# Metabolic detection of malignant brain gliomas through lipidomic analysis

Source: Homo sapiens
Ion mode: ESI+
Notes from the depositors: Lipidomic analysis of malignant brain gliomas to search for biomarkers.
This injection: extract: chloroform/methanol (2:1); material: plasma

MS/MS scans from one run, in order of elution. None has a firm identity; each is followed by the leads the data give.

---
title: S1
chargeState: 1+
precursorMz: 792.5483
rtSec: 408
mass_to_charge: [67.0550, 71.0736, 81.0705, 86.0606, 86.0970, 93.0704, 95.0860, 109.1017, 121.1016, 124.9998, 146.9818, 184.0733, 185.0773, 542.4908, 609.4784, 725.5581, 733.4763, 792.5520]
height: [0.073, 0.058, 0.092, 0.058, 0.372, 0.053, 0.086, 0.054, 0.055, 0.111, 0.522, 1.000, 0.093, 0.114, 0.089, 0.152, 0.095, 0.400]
ann: ["C5H7+", null, "C6H9+", "C4H8NO+", "C5H12N+", "C7H9+", "C7H11+", "C8H13+", "C9H13+", null, "C2H5NaO4P+", null, null, "C34H65NNaO2+", null, null, "C40H71NaO8P+ (C3H9N lost)", "precursor"]
Interpretation: Ion formula probably C43H80NNaO8P+. Confidence 0.58.

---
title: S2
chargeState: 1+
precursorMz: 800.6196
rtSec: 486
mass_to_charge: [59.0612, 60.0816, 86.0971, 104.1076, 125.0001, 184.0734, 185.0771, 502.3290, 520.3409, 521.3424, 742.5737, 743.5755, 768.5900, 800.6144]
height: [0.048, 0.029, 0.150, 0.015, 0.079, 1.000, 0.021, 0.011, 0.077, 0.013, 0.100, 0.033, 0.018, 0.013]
ann: [null, null, "C5H12N+", null, "C2H6O4P+", null, null, null, "C26H51NO7P+", null, "C42H81NO7P+ (C3H6O lost)", null, null, "precursor"]
Interpretation: Ion formula probably C45H87NO8P+. This scan alone may not settle the call. Confidence 0.72.

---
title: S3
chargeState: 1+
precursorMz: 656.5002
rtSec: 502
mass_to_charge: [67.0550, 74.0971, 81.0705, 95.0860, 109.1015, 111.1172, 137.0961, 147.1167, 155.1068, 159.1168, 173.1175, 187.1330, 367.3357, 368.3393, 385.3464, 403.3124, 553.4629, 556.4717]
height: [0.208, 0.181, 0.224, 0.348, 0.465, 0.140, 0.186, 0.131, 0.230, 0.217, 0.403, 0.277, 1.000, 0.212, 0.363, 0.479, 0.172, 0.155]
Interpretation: Low-mass fragments fit 159.1168 C12H15+, 147.1167 C11H15+, 111.1172 C8H15+, 109.1015 C8H13+, 95.0860 C7H11+, 81.0705 C6H9+, 74.0971 C4H12N+, 67.0550 C5H7+.

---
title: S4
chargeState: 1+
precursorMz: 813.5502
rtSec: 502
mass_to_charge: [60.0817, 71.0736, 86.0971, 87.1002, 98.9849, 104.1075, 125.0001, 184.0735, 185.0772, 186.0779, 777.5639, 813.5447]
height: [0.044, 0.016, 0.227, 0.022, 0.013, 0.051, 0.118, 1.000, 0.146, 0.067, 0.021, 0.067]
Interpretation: Low-mass fragments fit 104.1075 C5H14NO+, 86.0971 C5H12N+.

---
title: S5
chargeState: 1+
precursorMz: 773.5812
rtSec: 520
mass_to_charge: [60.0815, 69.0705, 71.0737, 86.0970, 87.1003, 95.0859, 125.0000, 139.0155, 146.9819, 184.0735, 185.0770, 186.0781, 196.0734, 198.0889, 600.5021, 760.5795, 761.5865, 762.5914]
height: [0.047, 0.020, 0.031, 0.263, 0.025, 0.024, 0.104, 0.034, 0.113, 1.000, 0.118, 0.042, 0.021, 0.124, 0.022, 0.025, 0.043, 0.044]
ann: ["C3H10N+", null, null, "C5H12N+", null, null, "C2H6O4P+", null, null, null, null, null, null, "C6H17NO4P+", null, null, null, null]
Interpretation: Ion formula probably C42H82N2O8P+. This ion alone may not settle the call. Confidence 0.84.

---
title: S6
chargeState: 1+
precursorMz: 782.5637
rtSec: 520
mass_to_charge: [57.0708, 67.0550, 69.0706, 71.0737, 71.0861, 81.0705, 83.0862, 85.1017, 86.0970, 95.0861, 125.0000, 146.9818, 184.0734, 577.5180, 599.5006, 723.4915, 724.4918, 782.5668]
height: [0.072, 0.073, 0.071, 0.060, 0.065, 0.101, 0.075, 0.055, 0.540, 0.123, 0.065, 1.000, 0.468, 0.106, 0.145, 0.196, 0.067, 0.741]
ann: ["C4H9+", "C5H7+", "C5H9+", null, "C5H11+", "C6H9+", "C6H11+", "C6H13+", "C5H12N+", "C7H11+", null, "C2H5NaO4P+", null, null, null, "C39H73NaO8P+ (C3H9N lost)", "C38H72NNaO8P+ (C4H10 lost)", "precursor"]
Interpretation: C42H82NNaO8P+; most likely C42H82NO8P as [M+Na]+. No structure assigned. Class: Glycerophospholipids. Confidence 0.72.

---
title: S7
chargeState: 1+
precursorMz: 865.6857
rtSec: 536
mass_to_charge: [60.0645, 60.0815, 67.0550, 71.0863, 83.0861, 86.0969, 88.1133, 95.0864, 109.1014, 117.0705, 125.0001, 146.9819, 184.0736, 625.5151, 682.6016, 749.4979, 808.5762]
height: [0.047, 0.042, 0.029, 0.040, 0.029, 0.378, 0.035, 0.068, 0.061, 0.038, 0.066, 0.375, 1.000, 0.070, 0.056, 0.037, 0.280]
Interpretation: Low-mass fragments fit 109.1014 C8H13+, 95.0864 C7H11+, 86.0969 C5H12N+.

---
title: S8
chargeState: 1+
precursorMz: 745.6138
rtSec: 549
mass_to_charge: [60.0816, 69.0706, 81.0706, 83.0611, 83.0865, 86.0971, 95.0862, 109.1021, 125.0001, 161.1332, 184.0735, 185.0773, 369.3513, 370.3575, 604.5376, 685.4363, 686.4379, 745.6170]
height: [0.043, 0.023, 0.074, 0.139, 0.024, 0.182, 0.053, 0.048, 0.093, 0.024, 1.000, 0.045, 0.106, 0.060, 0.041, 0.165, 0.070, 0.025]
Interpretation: Low-mass fragments fit 95.0862 C7H11+, 86.0971 C5H12N+, 83.0611 C4H7N2+, 81.0706 C6H9+.

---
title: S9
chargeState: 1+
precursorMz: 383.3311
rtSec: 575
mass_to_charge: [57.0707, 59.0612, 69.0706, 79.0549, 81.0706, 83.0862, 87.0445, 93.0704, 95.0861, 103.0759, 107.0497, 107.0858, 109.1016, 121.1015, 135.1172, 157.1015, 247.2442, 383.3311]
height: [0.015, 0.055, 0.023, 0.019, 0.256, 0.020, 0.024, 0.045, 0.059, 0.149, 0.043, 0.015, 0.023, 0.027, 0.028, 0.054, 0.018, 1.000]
ann: ["C4H9+", null, "C5H9+", "C6H7+", "C6H9+", "C6H11+", null, "C7H9+", "C7H11+", null, "C7H7O+", "C8H11+", "C8H13+", "C9H13+", "C10H15+", "C12H13+", "C18H31+", "precursor"]
Interpretation: C27H43O+; most likely C27H42O as [M+H]+. No structure assigned. Class: Steroids and steroid derivatives. Confidence 0.70.
Candidates for C27H42O [M+H]+, with the chance of each: 20% 3,5-cholestadien-7-one, CC(C)CCCC(C)C1CCC2C3C(=O)C=C4C=CCCC4(C)C3CCC12C | 13% CC(C)CCCC(C)C1CCC2C3=CC=C4CC(=O)CCC4(C)C3CCC21C | 6% CC(C)CCCC(C)C1CCC2C3C(C=O)=C4C=CCCC4(C)C3CCC12C | 3% CC(C)CCCC(C)C1CCC2C3CC(=O)C4=CC=CCC4(C)C3CCC12C | 58% something else

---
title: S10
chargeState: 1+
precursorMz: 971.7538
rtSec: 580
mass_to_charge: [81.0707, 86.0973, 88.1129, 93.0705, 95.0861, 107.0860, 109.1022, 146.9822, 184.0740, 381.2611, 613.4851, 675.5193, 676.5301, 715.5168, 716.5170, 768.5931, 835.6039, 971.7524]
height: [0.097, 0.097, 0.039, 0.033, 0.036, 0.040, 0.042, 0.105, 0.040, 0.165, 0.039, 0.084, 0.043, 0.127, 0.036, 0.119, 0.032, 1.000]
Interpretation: Low-mass fragments fit 109.1022 C8H13+, 107.0860 C8H11+, 95.0861 C7H11+, 93.0705 C7H9+, 88.1129 C5H14N+, 86.0973 C5H12N+, 81.0707 C6H9+.

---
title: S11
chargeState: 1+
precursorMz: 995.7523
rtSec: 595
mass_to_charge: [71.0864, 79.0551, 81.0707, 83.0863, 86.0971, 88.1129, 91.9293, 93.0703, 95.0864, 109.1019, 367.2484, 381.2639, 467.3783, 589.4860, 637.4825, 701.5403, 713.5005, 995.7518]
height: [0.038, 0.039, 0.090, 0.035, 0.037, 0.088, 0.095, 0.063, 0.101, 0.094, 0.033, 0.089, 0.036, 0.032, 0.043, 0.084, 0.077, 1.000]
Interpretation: Low-mass fragments fit 109.1019 C8H13+, 95.0864 C7H11+, 93.0703 C7H9+, 88.1129 C5H14N+, 86.0971 C5H12N+, 83.0863 C6H11+, 81.0707 C6H9+, 79.0551 C6H7+, 71.0864 C5H11+. Commonly read as 86.0971 (leucine or isoleucine immonium), though other structures fit.

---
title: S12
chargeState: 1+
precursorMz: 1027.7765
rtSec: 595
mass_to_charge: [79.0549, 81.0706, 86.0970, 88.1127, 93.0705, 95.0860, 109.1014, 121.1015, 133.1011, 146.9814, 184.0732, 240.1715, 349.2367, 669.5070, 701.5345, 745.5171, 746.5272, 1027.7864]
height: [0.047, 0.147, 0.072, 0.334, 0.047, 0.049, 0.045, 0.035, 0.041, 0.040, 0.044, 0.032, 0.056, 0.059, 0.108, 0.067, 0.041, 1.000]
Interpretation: Low-mass fragments fit 133.1011 C10H13+, 121.1015 C9H13+, 109.1014 C8H13+, 95.0860 C7H11+, 93.0705 C7H9+, 88.1127 C5H14N+, 86.0970 C5H12N+, 81.0706 C6H9+, 79.0549 C6H7+.

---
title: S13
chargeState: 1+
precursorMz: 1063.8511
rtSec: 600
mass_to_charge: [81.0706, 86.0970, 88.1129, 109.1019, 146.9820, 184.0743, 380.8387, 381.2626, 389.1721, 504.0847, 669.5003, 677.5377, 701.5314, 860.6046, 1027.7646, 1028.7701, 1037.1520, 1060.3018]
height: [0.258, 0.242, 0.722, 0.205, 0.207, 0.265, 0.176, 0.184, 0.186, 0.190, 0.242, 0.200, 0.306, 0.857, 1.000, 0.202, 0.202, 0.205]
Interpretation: Low-mass fragments fit 109.1019 C8H13+, 88.1129 C5H14N+, 86.0970 C5H12N+, 81.0706 C6H9+.

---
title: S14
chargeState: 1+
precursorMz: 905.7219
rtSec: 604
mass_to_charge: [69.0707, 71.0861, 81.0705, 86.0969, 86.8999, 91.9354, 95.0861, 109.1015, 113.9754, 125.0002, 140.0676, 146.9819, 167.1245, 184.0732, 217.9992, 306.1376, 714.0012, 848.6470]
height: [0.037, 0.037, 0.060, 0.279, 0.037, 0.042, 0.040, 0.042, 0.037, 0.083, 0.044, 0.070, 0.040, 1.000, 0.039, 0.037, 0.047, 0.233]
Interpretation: Low-mass fragments fit 86.0969 C5H12N+, 81.0705 C6H9+.

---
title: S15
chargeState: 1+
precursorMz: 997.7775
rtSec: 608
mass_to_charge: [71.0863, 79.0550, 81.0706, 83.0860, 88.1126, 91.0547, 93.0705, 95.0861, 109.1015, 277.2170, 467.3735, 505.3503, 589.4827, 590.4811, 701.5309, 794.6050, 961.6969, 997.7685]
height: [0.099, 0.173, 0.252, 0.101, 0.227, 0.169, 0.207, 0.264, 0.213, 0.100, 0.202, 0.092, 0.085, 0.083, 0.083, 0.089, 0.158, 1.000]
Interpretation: Low-mass fragments fit 109.1015 C8H13+, 95.0861 C7H11+, 93.0705 C7H9+, 91.0547 C7H7+, 88.1126 C5H14N+, 83.0860 C6H11+, 81.0706 C6H9+, 79.0550 C6H7+, 71.0863 C5H11+. Commonly read as 91.0547 (benzyl or tropylium), though other structures fit.

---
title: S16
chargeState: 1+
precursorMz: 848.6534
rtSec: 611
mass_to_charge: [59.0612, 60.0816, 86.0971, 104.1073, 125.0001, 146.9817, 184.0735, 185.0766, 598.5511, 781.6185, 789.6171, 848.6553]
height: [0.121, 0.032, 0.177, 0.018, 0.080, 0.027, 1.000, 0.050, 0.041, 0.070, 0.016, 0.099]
ann: [null, null, "C5H12N+", null, "C2H6O4P+", null, null, null, null, "C46H86O7P+ (C4H5N lost)", null, "precursor"]
Interpretation: C50H91NO7P+; most likely C50H90NO7P as [M+H]+. No structure assigned. Confidence 0.86.

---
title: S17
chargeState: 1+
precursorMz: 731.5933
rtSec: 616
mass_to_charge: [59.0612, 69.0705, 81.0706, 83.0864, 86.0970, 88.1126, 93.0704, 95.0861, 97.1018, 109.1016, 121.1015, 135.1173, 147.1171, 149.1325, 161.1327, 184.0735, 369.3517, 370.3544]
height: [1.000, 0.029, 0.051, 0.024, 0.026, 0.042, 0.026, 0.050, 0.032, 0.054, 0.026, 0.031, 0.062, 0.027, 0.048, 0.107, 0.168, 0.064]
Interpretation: Low-mass fragments fit 147.1171 C11H15+, 109.1016 C8H13+, 95.0861 C7H11+, 81.0706 C6H9+, 59.0612 C2H7N2+. Candidate ion formulas, none certain: C44H79N2O6+ (score 0.13, explains 100%).

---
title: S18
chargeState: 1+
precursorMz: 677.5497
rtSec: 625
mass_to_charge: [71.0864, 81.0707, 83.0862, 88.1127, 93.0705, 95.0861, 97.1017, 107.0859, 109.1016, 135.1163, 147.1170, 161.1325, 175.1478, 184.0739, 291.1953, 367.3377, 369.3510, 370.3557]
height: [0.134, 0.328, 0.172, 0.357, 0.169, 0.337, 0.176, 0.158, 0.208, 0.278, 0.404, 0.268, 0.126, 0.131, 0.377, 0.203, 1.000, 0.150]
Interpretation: Low-mass fragments fit 161.1325 C12H17+, 147.1170 C11H15+, 109.1016 C8H13+, 107.0859 C8H11+, 97.1017 C7H13+, 95.0861 C7H11+, 93.0705 C7H9+, 88.1127 C5H14N+, 83.0862 C6H11+, 81.0707 C6H9+, 71.0864 C5H11+.

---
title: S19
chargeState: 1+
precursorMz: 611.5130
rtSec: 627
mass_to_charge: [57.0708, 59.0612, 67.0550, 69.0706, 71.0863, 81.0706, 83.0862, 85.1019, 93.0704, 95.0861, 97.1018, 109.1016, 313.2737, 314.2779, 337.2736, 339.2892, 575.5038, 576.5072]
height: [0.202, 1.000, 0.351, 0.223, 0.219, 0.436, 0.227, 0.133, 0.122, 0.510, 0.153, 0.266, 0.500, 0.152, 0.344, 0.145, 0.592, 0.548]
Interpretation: Low-mass fragments fit 109.1016 C8H13+, 97.1018 C7H13+, 95.0861 C7H11+, 93.0704 C7H9+, 85.1019 C6H13+, 83.0862 C6H11+, 81.0706 C6H9+, 71.0863 C5H11+, 69.0706 C5H9+, 67.0550 C5H7+, 59.0612 C2H7N2+, 57.0708 C4H9+.

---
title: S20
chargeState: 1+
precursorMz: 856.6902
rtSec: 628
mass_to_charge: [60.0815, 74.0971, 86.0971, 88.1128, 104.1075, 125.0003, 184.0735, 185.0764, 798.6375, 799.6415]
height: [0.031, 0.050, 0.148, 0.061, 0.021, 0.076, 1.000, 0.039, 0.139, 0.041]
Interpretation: Low-mass fragments fit 88.1128 C5H14N+, 86.0971 C5H12N+, 74.0971 C4H12N+.

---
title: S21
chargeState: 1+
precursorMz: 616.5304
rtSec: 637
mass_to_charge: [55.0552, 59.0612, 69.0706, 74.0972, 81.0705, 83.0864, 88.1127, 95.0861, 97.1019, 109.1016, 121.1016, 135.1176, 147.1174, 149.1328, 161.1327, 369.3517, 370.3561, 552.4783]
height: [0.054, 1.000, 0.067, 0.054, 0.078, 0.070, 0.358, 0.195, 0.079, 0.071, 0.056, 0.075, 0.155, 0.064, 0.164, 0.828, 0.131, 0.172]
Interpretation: Low-mass fragments fit 161.1327 C12H17+, 149.1328 C11H17+, 147.1174 C11H15+, 135.1176 C10H15+, 121.1016 C9H13+, 109.1016 C8H13+, 97.1019 C7H13+, 95.0861 C7H11+, 88.1127 C5H14N+, 83.0864 C6H11+, 81.0705 C6H9+, 74.0972 C4H12N+, 69.0706 C5H9+, 59.0612 C2H7N2+, 55.0552 C4H7+.

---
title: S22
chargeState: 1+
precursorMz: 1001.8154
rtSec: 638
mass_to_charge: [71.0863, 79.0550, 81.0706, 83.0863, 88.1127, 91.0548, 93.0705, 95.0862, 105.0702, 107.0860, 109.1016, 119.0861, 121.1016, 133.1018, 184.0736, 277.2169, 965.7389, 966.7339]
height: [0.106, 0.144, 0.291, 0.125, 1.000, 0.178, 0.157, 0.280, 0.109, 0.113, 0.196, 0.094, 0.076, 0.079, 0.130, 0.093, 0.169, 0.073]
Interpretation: Low-mass fragments fit 133.1018 C10H13+, 121.1016 C9H13+, 119.0861 C9H11+, 109.1016 C8H13+, 107.0860 C8H11+, 105.0702 C8H9+, 95.0862 C7H11+, 93.0705 C7H9+, 91.0548 C7H7+, 88.1127 C5H14N+, 83.0863 C6H11+, 81.0706 C6H9+, 79.0550 C6H7+, 71.0863 C5H11+. Commonly read as 91.0548 (benzyl or tropylium), though other structures fit.

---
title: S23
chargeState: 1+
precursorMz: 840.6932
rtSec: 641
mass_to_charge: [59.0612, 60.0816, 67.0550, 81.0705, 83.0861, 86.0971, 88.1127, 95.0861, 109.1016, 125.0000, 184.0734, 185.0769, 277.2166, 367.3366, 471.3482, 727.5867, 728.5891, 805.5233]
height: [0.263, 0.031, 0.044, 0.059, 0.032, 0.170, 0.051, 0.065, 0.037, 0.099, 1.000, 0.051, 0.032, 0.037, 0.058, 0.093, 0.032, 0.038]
ann: ["C2H7N2+", null, "C5H7+", "C6H9+", null, "C5H12N+", "C5H14N+", "C7H11+", null, "C2H6O4P+", null, null, null, null, null, null, null, null]
Interpretation: Ion formula probably C48H95N3O6P+. This ion alone may not settle the call. Confidence 0.77.

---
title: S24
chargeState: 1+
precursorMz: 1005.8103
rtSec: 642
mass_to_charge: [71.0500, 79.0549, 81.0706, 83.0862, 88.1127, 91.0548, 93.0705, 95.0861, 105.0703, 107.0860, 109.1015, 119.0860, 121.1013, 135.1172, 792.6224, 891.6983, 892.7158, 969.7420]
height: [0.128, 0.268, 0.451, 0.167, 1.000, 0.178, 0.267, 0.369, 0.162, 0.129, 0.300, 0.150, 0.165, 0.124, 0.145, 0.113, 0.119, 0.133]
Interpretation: Low-mass fragments fit 135.1172 C10H15+, 121.1013 C9H13+, 119.0860 C9H11+, 109.1015 C8H13+, 107.0860 C8H11+, 105.0703 C8H9+, 95.0861 C7H11+, 93.0705 C7H9+, 91.0548 C7H7+, 88.1127 C5H14N+, 83.0862 C6H11+, 81.0706 C6H9+, 79.0549 C6H7+, 71.0500 C4H7O+. Commonly read as 91.0548 (benzyl or tropylium), though other structures fit.

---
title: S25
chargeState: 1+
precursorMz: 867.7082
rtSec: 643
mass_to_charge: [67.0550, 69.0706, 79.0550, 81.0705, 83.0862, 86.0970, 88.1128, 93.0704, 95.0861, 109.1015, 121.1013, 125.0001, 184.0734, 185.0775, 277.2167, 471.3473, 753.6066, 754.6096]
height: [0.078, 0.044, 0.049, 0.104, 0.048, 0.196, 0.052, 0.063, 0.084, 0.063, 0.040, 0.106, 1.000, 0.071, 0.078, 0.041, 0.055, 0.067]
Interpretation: Low-mass fragments fit 109.1015 C8H13+, 95.0861 C7H11+, 93.0704 C7H9+, 88.1128 C5H14N+, 86.0970 C5H12N+, 81.0705 C6H9+, 67.0550 C5H7+.
